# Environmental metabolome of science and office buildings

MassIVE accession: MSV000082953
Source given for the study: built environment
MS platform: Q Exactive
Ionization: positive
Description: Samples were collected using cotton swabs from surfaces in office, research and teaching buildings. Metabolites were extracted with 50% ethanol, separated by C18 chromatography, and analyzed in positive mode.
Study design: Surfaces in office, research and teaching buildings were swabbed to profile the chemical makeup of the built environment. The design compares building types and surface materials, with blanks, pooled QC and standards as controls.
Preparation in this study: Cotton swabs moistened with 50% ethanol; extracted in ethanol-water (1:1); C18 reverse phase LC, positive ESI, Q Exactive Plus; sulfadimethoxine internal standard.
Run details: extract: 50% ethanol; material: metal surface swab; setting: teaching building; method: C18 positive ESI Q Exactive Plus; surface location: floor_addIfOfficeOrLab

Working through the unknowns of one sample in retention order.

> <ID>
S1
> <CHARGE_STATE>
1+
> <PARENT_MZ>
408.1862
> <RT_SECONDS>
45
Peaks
89.0596 : 3% | 167.0701 : 100% C9H11O3+ | 168.0737 : 6% | 181.0854 : 3% | 193.0859 : 7% C11H13O3+
211.0964 : 18% C11H15O4+ (loss of C6H15NO6) | 229.1066 : 14% C11H17O5+ (loss of C6H13NO5)
-> Tentatively COc1cc(CC(O)CO)cc(OC)c1OC1OC(CO)C(O)C(O)C1O or a related isomer (C17H26O10, [M+NH4]+). Estimated probability 0.53.
Candidates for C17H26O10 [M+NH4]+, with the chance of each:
53% COc1cc(CC(O)CO)cc(OC)c1OC1OC(CO)C(O)C(O)C1O
10% Todatriol glucoside, COc1cc(CC(O)COC2OC(CO)C(O)C(O)C2O)cc(O)c1OC
6% COc1cc(CC(O)COC2OC(CO)C(O)C(O)C2O)cc(OC)c1O
31% other

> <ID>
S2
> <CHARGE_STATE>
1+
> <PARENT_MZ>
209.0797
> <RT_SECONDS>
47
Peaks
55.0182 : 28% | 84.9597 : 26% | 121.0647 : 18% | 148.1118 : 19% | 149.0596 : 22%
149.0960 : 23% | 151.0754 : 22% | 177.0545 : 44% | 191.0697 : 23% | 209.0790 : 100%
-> Mass differences fit H2O to 191.0697, CH4O to 177.0545, C2H4O2 to 149.0596. Fragments with one fitting formula: 151.0754 C9H11O2+, 149.0960 C10H13O+, 121.0647 C8H9O+, 55.0182 C3H3O+. Formula: undetermined. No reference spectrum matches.

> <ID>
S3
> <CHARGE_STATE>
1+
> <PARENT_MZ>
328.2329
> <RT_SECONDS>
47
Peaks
87.0440 : 19% C4H7O2+ | 89.0596 : 98% C4H9O2+ | 103.0389 : 57% C4H7O3+ | 115.0560 : 12% | 133.0858 : 70% C6H13O3+ (loss of C8H21NO4)
159.0820 : 17% | 177.1119 : 25% C8H17O4+ (loss of C6H17NO3) | 247.1357 : 17% | 265.1234 : 9% | 283.1747 : 100% C12H27O7+ (loss of C2H7N)
-> Tentatively CCOCCOCCOCCOCCOCCOCCO (C14H30O7, [M+NH4]+). Likely class: Organooxygen compounds. Estimated probability 0.57.
Candidates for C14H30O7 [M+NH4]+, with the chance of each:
57% CCOCCOCCOCCOCCOCCOCCO
43% other

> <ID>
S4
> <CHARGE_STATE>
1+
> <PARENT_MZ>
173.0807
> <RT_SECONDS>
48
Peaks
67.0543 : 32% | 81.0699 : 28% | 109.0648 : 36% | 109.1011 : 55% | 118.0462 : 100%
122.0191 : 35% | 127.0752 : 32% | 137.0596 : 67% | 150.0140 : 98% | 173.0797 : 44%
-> Composition C8H13O4+; not identified further.

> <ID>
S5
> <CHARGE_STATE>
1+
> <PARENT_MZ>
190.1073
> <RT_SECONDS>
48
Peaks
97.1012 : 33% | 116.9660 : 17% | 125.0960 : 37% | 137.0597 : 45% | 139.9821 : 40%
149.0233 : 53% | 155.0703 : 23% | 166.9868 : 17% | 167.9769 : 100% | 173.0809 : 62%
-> Likely formula C8H12O4 ([M+NH4]+, ion C8H16NO4+).

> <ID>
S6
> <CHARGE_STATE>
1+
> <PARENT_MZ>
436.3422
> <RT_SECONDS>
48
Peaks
57.0702 : 7% C4H9+ | 71.0856 : 24% C5H11+ | 89.0597 : 7% | 123.0444 : 7% C7H7O2+ | 125.0964 : 15% C8H13O+
149.0232 : 100% C8H5O3+ | 151.0385 : 5% C8H7O3+ | 155.0699 : 6% C8H11O3+ | 167.0339 : 30% C8H7O4+ | 215.0366 : 9%
-> Likely formula C26H42O4 ([M+NH4]+, ion C26H46NO4+). Likely class: Benzene and substituted derivatives. Estimated probability 0.89.
Candidates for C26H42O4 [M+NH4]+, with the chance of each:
11% Dinonyl phthalate, CCCCCCCCCOC(=O)c1ccccc1C(=O)OCCCCCCCCC
5% Octyl decyl phthalate, CCCCCCCCCCOC(=O)c1ccccc1C(=O)OCCCCCCCC
4% 1-O-heptyl 2-O-undecyl benzene-1,2-dicarboxylate, CCCCCCCCCCCOC(=O)c1ccccc1C(=O)OCCCCCCC
3% bis(2-ethylheptyl) benzene-1,2-dicarboxylate, CCCCCC(CC)COC(=O)c1ccccc1C(=O)OCC(CC)CCCCC
77% other

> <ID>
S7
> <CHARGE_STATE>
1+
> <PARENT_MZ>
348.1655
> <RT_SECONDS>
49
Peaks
85.0284 : 13% C4H5O2+ | 86.0963 : 9% | 113.0596 : 28% C6H9O2+ | 125.0961 : 11% C8H13O+ | 144.0657 : 13%
151.0752 : 100% C9H11O2+ (loss of C6H15NO6) | 153.0544 : 14% C8H9O3+ (loss of C7H17NO5) | 185.0809 : 46% C9H13O4+ (loss of C6H13NO4) | 189.0874 : 12% | 205.0821 : 17%
-> Tentatively COc1cc(CCO)ccc1OC1OC(CO)C(O)C(O)C1O or a related isomer (C15H22O8, [M+NH4]+). Estimated probability 0.60.

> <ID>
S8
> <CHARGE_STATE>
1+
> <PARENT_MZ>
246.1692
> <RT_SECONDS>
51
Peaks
99.0440 : 43% C5H7O2+ (loss of C7H17NO2) | 124.0869 : 62% | 125.0963 : 41% C8H13O+ (loss of C4H11NO3) | 151.0751 : 52% C9H11O2+ (loss of C3H13NO2) | 183.0306 : 39%
187.0964 : 100% C9H15O4+ (loss of C3H9N) | 188.0708 : 86% | 193.0855 : 47% | 204.9277 : 41% | 246.1692 : 78% precursor
-> Tentative composition C12H24NO4+. A better scan would help confirm this. Estimated probability 0.86.
